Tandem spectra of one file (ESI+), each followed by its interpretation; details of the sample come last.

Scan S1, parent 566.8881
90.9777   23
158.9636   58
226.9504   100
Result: Likely inorganic or metal-containing ion. (p = 0.80). Eluted at 12.1 min.

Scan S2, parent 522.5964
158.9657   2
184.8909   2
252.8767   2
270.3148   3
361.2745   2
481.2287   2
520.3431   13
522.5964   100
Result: Tentative composition C36H76N+. This scan alone may not settle the call. Eluted at 12.1 min.

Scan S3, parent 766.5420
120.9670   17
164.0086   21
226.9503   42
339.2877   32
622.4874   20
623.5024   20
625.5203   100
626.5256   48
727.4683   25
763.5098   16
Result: Composition C43H77NO8P+; not identified further. Eluted at 12.2 min.

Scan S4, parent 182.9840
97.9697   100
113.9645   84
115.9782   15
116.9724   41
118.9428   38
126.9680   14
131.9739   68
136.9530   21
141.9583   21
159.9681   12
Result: Likely inorganic or metal-containing ion. (p = 0.80). Eluted at 12.4 min.

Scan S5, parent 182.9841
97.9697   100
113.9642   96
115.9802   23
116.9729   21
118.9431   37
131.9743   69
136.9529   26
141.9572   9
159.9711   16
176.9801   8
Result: Likely inorganic or metal-containing ion. (p = 0.80). Eluted at 12.4 min.

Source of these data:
Source: Mus musculus
MS platform: impact
Preparation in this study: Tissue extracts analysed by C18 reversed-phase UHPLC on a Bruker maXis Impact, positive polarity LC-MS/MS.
Material: cervix
Treatment: GBS colonization
Method: C18 RP-UHPLC positive maXis Impact
Keywords: SEED Grants, Mouse, Metabolomics, Vaginal Microbiome
